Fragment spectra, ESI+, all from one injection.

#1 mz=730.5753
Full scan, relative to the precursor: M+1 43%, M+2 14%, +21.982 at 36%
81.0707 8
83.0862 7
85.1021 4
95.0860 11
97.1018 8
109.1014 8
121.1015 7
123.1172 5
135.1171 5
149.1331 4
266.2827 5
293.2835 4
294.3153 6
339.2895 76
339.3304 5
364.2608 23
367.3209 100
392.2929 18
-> The ion is C41H81NO7P+. It comes off at 11.4 min. Collision energy 25.

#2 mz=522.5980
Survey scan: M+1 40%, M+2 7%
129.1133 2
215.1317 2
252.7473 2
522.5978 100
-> Tentative composition C36H76N+. It comes off at 11.3 min. Collision energy 25.

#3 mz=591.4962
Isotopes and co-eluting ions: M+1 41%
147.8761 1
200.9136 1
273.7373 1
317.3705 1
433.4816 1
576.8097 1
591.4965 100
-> Tentative composition C35H68NaO5+. This scan alone may not settle the call. It comes off at 11.5 min. Collision energy 25.

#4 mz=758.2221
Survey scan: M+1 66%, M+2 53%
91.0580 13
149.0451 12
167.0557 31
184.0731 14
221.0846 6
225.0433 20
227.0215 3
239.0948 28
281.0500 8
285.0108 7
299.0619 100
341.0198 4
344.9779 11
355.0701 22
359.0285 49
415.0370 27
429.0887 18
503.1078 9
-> Likely siloxane background ion. It comes off at 11.6 min. Collision energy 25.

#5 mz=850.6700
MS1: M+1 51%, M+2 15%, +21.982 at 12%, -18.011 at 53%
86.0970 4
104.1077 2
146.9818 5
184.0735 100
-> Probably PC O-42:5, C50H92NO7P, as [M+H]+. It comes off at 11.5 min. Collision energy 25.
Peak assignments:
184.0735 = C5H15NO4P+
86.0970 = C5H12N+

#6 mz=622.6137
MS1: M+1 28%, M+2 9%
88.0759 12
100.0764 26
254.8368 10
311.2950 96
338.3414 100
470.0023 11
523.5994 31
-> Tentative composition C40H80NO3+. This scan alone may not settle the call. It comes off at 11.5 min. Collision energy 25.

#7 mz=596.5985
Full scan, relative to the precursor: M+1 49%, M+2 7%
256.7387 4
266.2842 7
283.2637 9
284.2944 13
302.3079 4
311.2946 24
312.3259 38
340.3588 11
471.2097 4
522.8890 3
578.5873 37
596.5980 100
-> The ion is C38H78NO3+. This scan alone may not settle the call. It comes off at 11.3 min. Collision energy 25.

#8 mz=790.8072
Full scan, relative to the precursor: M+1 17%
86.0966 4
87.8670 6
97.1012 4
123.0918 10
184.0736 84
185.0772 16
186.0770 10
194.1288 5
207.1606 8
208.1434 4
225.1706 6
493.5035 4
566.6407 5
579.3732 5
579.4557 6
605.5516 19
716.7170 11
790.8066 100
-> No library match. No confident formula. Low-mass fragments fit 123.0918 C7H11N2+, 86.0966 C5H12N+. It comes off at 11.5 min. Collision energy 25.

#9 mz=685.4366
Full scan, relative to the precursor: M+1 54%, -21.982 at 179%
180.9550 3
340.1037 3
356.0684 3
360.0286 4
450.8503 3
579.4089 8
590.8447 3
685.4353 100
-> The ion is C42H63NaO4P+. Another ion of the same compound would help confirm this. It comes off at 11.4 min. Collision energy 25.

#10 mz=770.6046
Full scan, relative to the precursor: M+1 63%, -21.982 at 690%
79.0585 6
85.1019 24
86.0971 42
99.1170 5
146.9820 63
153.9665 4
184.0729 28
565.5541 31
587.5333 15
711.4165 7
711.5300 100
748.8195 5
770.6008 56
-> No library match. No confident formula. Low-mass fragments fit 99.1170 C7H15+, 86.0971 C5H12N+, 85.1019 C6H13+. It comes off at 11.3 min. Collision energy 25.

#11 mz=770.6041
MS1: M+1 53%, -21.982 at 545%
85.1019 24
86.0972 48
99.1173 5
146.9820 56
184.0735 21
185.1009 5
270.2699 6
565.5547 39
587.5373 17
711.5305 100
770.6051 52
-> The ion is C42H86NNaO7P+. Another ion of the same compound would help confirm this. It comes off at 11.6 min. Collision energy 25.

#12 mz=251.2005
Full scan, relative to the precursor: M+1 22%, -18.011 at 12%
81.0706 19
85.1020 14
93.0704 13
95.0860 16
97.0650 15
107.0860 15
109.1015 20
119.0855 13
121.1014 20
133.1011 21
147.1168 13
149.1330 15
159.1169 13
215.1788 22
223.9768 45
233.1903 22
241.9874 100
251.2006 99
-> The ion is C16H27O2+. It comes off at 11.6 min. Collision energy 25.
Peak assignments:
251.2006 = C16H27O2+ precursor
233.1903 = C16H25O+ (H2O lost)
149.1330 = C11H17+ (C5H10O2 lost)
147.1168 = C11H15+ (C5H12O2 lost)
133.1011 = C10H13+ (C6H14O2 lost)
121.1014 = C9H13+ (C7H14O2 lost)
119.0855 = C9H11+ (C7H16O2 lost)
109.1015 = C8H13+ (C8H14O2 lost)
107.0860 = C8H11+ (C8H16O2 lost)
97.0650 = C6H9O+ (C10H18O lost)
95.0860 = C7H11+ (C9H16O2 lost)
93.0704 = C7H9+ (C9H18O2 lost)
85.1020 = C6H13+ (C10H14O2 lost)
81.0706 = C6H9+ (C10H18O2 lost)

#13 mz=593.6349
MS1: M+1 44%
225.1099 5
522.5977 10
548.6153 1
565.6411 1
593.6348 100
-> Tentative composition C39H81N2O+. It comes off at 11.5 min. Collision energy 25.

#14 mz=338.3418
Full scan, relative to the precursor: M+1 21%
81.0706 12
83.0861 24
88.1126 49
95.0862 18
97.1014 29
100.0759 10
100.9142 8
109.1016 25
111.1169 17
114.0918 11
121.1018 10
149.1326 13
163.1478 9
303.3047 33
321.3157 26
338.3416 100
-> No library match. No confident formula. Mass differences fit NH3 to 321.3157. Low-mass fragments fit 121.1018 C9H13+, 114.0918 C6H12NO+, 111.1169 C8H15+, 109.1016 C8H13+, 100.0759 C5H10NO+, 97.1014 C7H13+, 95.0862 C7H11+, 88.1126 C5H14N+, 83.0861 C6H11+, 81.0706 C6H9+. It comes off at 11.4 min. Collision energy 25.

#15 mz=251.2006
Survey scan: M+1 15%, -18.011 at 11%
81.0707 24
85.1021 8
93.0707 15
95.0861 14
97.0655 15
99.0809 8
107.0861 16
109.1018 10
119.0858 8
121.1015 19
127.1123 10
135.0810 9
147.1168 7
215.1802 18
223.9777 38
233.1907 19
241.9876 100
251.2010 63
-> The ion is C16H27O2+. It comes off at 11.4 min. Collision energy 25.
Peak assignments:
251.2010 = C16H27O2+ precursor
233.1907 = C16H25O+ (H2O lost)
215.1802 = C16H23+ (2 H2O lost)
147.1168 = C11H15+ (C5H12O2 lost)
135.0810 = C9H11O+ (C7H16O lost)
127.1123 = C8H15O+ (C8H12O lost)
121.1015 = C9H13+ (C7H14O2 lost)
119.0858 = C9H11+ (C7H16O2 lost)
109.1018 = C8H13+ (C8H14O2 lost)
107.0861 = C8H11+ (C8H16O2 lost)
99.0809 = C6H11O+ (C10H16O lost)
97.0655 = C6H9O+ (C10H18O lost)
95.0861 = C7H11+ (C9H16O2 lost)
93.0707 = C7H9+ (C9H18O2 lost)
85.1021 = C6H13+ (C10H14O2 lost)
81.0707 = C6H9+ (C10H18O2 lost)

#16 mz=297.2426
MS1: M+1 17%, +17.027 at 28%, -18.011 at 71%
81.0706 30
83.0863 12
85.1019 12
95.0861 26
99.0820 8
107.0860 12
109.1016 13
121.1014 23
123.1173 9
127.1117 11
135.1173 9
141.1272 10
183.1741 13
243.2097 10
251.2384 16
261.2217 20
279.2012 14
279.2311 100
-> The ion is C18H33O3+. It comes off at 11.4 min. Collision energy 25.
Peak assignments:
261.2217 = C18H29O+ (2 H2O lost)
251.2384 = C17H31O+ (CH2O2 lost)
141.1272 = C9H17O+ (C9H16O2 lost)
135.1173 = C10H15+ (C8H18O3 lost)
127.1117 = C8H15O+ (C10H18O2 lost)
123.1173 = C9H15+ (C9H18O3 lost)
121.1014 = C9H13+ (C9H20O3 lost)
109.1016 = C8H13+ (C10H20O3 lost)
107.0860 = C8H11+ (C10H22O3 lost)
95.0861 = C7H11+
85.1019 = C6H13+
83.0863 = C6H11+
81.0706 = C6H9+

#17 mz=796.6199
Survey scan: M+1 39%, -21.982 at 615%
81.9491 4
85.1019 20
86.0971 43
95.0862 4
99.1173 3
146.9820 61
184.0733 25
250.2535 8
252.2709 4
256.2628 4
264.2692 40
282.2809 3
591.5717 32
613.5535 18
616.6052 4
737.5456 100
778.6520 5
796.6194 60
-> Tentative composition C44H88NNaO7P+. It comes off at 11.4 min. Collision energy 25.
Peak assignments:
796.6194 = C44H88NNaO7P+ precursor
591.5717 = C37H76NaO3+
264.2692 = C18H34N+
250.2535 = C17H32N+
184.0733 = C9H12O4+•
146.9820 = C2H5NaO4P+
86.0971 = C5H12N+
85.1019 = C6H13+

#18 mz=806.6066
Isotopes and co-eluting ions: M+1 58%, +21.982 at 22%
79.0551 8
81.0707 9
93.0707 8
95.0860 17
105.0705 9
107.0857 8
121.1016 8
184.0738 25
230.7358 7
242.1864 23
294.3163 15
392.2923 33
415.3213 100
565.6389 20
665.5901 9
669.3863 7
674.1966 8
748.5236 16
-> The ion is C47H85NO7P+. It comes off at 11.4 min. Collision energy 25.

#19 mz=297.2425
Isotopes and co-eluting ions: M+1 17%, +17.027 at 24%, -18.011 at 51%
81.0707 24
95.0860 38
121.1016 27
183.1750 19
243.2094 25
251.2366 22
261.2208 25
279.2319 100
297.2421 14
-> The ion is C18H33O3+. This scan alone may not settle the call. It comes off at 11.5 min. Collision energy 25.

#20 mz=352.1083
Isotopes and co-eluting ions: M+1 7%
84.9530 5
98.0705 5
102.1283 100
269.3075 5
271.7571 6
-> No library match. Formula candidates: C9H22NO13+, score 0.26. Low-mass fragments fit 102.1283 C6H16N+. It comes off at 11.5 min. Collision energy 25.

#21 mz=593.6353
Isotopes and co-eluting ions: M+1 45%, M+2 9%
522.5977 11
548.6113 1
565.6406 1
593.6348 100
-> Tentative composition C39H81N2O+. It comes off at 11.4 min. Collision energy 25.

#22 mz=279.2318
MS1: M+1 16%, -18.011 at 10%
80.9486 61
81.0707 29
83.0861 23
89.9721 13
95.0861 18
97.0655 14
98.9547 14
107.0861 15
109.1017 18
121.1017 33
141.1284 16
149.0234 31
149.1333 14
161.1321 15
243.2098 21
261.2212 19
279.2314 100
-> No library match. No confident formula. Low-mass fragments fit 149.1333 C11H17+, 141.1284 C9H17O+, 121.1017 C9H13+, 109.1017 C8H13+, 107.0861 C8H11+, 97.0655 C6H9O+, 95.0861 C7H11+, 83.0861 C6H11+, 81.0707 C6H9+. It comes off at 11.5 min. Collision energy 25.

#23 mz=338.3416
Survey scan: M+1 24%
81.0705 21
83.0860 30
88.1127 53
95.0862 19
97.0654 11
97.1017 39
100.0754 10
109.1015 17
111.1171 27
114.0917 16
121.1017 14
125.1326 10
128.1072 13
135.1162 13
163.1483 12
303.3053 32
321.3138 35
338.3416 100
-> Probably FA 22:1 amide, C22H43NO, as [M+H]+. It comes off at 11.5 min. Collision energy 25.
Peak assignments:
338.3416 = C22H44NO+ precursor
303.3053 = C22H39+ (H2O + NH3 lost)
163.1483 = C12H19+ (C10H25NO lost)
128.1072 = C7H14NO+
125.1326 = C9H17+
121.1017 = C9H13+
114.0917 = C6H12NO+
111.1171 = C8H15+
109.1015 = C8H13+
100.0754 = C5H10NO+
97.1017 = C7H13+
97.0654 = C6H9O+
95.0862 = C7H11+
88.1127 = C5H14N+
83.0860 = C6H11+
81.0705 = C6H9+

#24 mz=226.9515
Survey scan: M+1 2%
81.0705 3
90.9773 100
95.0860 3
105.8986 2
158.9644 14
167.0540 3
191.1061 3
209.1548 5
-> Reads as salt cluster ion (C3HO4F3Na3+). It comes off at 11.3 min. Collision energy 25.

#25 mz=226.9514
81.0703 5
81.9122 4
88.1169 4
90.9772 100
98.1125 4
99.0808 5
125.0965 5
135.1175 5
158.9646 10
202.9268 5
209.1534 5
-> Reads as salt cluster ion (C3HO4F3Na3+). It comes off at 11.5 min. Collision energy 25.

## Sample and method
Species: Homo sapiens
Acquired on: Thermo Q Exactive Orbitrap
Sample: a blank or control run
Sample: genotype: control shRNA (shNC); medium: DMEM with 10% fetal bovine serum; extract: methanol-chloroform lipid extraction; strain: RCC4; material: renal cancer cells; method: positive ion mode
Project: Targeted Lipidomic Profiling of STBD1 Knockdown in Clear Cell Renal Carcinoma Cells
